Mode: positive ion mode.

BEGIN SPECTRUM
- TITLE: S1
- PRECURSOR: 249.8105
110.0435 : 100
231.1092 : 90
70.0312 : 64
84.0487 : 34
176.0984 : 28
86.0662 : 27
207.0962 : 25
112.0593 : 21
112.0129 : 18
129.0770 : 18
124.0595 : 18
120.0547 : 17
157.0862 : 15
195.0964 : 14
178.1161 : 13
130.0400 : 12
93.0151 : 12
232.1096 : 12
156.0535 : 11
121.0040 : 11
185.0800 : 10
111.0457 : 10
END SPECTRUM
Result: No confident formula. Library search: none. Elutes at 3.9 min.

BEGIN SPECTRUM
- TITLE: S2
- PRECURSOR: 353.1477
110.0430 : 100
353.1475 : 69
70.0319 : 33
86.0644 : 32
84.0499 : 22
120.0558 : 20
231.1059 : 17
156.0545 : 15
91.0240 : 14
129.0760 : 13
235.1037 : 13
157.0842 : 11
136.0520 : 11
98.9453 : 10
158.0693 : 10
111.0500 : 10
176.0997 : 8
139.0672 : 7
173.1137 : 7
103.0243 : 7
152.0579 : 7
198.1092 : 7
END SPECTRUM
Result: No confident formula. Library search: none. Elutes at 4.2 min.

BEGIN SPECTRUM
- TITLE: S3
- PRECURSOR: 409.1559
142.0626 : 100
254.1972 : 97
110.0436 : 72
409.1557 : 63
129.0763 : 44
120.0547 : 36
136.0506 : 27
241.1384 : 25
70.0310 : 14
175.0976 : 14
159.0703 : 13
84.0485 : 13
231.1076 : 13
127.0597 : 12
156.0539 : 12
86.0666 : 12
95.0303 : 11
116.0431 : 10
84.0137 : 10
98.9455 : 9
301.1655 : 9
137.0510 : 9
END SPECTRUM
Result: No confident formula. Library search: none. Elutes at 4.2 min.

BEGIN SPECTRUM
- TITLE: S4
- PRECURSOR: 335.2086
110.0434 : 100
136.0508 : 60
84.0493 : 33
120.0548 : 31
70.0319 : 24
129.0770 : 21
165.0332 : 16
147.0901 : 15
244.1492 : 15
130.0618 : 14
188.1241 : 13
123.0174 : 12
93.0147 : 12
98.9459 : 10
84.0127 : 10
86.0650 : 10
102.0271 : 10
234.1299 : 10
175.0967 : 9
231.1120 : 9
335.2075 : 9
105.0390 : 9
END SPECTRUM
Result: No confident formula. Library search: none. Elutes at 4.3 min.

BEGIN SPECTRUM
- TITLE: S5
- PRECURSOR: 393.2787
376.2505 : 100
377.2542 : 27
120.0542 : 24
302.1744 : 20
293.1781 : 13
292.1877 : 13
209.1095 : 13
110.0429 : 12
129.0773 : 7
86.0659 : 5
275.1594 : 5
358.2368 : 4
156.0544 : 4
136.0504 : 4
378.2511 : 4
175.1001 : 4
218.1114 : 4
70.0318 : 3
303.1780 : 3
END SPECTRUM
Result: Mass differences fit NH3 to 376.2505. Tentative formulas, best first: C19H41N2O4S+ (score 0.41, explains 27%). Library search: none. Elutes at 4.4 min.

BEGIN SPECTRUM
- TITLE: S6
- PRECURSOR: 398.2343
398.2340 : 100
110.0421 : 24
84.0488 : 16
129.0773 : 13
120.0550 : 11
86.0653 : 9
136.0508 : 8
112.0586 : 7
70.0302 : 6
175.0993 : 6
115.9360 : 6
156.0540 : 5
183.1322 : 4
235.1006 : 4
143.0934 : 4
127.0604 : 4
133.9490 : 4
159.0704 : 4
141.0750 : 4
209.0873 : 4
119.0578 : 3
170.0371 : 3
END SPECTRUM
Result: Best ion formula, uncertain: C24H32NO4+. This scan alone may not settle the call. Elutes at 4.5 min.

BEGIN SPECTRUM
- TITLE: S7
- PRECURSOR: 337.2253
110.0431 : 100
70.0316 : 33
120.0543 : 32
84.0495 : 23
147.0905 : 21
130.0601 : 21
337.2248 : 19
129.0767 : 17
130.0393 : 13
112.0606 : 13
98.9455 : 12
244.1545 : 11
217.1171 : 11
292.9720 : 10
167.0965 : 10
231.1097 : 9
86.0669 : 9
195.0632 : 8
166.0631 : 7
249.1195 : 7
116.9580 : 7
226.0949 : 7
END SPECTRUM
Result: By mass alone: 130.0393 C7H4N3+. No confident formula. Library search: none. Elutes at 4.5 min.

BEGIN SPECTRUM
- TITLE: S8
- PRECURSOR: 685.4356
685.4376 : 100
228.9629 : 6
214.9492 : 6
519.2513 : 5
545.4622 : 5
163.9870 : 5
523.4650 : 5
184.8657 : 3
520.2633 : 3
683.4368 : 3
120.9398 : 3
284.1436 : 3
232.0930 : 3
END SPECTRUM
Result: Best ion formula, uncertain: C42H63NaO4P+. This ion alone may not settle the call. Elutes at 6.4 min.

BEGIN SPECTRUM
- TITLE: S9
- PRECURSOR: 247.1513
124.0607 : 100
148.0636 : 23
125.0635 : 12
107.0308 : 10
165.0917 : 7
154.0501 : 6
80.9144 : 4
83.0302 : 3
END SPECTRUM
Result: No confident formula. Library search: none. Elutes at 6.9 min.

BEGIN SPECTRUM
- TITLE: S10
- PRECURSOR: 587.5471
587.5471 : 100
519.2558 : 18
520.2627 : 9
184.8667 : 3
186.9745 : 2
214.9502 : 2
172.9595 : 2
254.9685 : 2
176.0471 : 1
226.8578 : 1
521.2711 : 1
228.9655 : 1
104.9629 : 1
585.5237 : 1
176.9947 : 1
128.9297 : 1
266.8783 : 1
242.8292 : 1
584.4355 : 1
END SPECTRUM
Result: Reads as inorganic or metal-containing ion. This scan alone may not settle the call. Confidence 0.78. Elutes at 7.0 min.

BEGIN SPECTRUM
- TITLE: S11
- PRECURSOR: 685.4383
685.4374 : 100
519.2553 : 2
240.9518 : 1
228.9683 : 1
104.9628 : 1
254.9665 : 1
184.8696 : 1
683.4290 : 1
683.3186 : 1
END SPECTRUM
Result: Best ion formula, uncertain: C42H63NaO4P+. This ion alone may not settle the call. Elutes at 7.3 min.

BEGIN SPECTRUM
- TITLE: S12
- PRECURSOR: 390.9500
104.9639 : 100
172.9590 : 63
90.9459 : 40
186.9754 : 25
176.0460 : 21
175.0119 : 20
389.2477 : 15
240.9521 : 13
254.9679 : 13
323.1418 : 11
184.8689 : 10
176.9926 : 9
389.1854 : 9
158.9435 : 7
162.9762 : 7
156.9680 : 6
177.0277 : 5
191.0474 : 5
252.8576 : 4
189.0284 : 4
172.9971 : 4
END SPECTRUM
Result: Reads as inorganic or metal-containing ion. Confidence 0.80. Elutes at 7.6 min.

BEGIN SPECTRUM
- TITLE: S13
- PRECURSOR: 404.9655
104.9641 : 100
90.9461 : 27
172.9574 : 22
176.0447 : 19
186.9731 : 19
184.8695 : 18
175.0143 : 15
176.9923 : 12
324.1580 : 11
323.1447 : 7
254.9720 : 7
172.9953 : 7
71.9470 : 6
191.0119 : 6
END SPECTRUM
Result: Reads as inorganic or metal-containing ion. Confidence 0.80. Elutes at 7.7 min.

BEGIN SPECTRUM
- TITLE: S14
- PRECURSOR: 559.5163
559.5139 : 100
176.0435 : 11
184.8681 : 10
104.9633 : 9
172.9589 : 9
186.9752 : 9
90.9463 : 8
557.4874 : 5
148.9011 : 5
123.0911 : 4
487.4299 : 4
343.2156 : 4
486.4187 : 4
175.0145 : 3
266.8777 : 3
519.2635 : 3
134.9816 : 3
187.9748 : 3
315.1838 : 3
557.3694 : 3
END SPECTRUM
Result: Reads as inorganic or metal-containing ion. Confidence 0.80. Elutes at 7.7 min.

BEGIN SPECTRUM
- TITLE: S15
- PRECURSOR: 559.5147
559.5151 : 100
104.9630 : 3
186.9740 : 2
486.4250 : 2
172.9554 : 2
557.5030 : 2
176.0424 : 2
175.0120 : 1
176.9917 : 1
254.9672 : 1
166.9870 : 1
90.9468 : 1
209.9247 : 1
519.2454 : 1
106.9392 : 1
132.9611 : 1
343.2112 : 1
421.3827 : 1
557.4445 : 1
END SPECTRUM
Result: Reads as inorganic or metal-containing ion. This scan alone may not settle the call. Confidence 0.78. Elutes at 8.5 min.

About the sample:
Organism: Paenibacillus
Acquired on: impact HD
Preparation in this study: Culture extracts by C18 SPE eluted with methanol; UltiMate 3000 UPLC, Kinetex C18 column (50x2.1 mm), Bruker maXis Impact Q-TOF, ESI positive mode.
Medium: Nutrient Broth
Time: 48 h
Material: bacterial culture extract
Treatment: coffee extract
Title: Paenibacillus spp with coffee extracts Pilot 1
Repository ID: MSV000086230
